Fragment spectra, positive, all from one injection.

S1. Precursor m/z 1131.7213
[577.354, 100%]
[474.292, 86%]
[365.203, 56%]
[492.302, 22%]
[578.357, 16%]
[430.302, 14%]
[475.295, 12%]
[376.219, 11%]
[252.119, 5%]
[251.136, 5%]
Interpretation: Composition C56H100N8NaO14+; not identified further. Likely class: Carboxylic acids and derivatives. Observed at 4.8 min.

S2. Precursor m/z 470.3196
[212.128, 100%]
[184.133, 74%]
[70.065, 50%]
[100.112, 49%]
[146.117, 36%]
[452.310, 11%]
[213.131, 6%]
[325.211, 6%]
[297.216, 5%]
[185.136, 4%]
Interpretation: C24H44N3O6+; most likely C24H43N3O6 as [M+H]+. No structure assigned. Likely class: Carboxylic acids and derivatives. Observed at 4.8 min.
Annotated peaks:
- 70.065 C4H8N+
- 100.112 C6H14N+
- 146.117 C7H16NO2+
- 184.133 C10H18NO2+
- 212.128 C11H18NO3+
- 297.216 C16H29N2O3+
- 325.211 C17H29N2O4+
- 452.310 C24H42N3O5+ loss of H2O

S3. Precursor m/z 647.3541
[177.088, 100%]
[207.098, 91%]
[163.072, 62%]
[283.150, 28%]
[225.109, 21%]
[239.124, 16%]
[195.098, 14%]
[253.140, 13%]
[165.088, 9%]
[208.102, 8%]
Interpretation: Ion formula probably C24H47N12O9+. Observed at 4.8 min.
Annotated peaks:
- 163.072 C6H7N6+
- 165.088 C6H9N6+
- 177.088 C7H9N6+
- 195.098 C7H11N6O+
- 207.098 C8H11N6O+
- 225.109 C8H13N6O2+
- 239.124 C9H15N6O2+
- 253.140 C10H17N6O2+
- 283.150 C11H19N6O3+
Possible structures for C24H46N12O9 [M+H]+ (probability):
- COCN(COC)c1nc(NCOCNc2nc(N(COC)COC)nc(N(COC)COC)n2)nc(N(COC)COC)n1: 0.33
- not listed: 0.67

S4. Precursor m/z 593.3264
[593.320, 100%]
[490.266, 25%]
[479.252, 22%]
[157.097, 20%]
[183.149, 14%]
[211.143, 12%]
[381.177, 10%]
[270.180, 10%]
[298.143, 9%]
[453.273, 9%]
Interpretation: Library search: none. No confident formula. Fragments with one fitting formula: 157.097 C7H13N2O2+. Observed at 4.8 min.

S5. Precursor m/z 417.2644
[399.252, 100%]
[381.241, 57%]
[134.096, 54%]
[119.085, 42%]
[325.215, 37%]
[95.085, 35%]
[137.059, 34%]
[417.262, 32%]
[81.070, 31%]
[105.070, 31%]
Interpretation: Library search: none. No confident formula. Fragments with one fitting formula: 137.059 C8H9O2+, 134.096 C9H12N+, 119.085 C9H11+, 105.070 C8H9+, 95.085 C7H11+, 81.070 C6H9+. Observed at 4.9 min.

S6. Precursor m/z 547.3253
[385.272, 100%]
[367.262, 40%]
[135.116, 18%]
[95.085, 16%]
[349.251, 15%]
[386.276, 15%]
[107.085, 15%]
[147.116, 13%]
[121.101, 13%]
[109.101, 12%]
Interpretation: C31H47O8+; most likely C31H46O8 as [M+H]+. No structure assigned. Observed at 4.9 min.
Annotated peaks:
- 95.085 C7H11+
- 107.085 C8H11+
- 109.101 C8H13+
- 121.101 C9H13+
- 135.116 C10H15+
- 147.116 C11H15+
- 349.251 C25H33O+
- 367.262 C25H35O2+
- 385.272 C25H37O3+

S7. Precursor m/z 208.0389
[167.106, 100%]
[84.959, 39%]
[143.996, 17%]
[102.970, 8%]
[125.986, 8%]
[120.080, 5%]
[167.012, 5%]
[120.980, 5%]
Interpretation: Likely calcium adduct ion: CaC7H10N3O2+. Observed at 5.0 min.

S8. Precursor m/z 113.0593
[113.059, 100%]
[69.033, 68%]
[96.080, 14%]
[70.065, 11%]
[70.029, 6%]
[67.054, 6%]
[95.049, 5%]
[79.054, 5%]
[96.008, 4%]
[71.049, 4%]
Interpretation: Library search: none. No confident formula. Fragments with one fitting formula: 95.049 C6H7O+, 79.054 C6H7+, 71.049 C4H7O+, 70.029 C3H4NO+, 69.033 C4H5O+, 67.054 C5H7+. Observed at 5.0 min.

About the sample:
Sample origin: Alternaria
Mass spectrometer: Q Exactive
Sample: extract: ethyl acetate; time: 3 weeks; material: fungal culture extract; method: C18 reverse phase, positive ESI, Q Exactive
Dataset: Chemical and Genetic Fungal Diversity
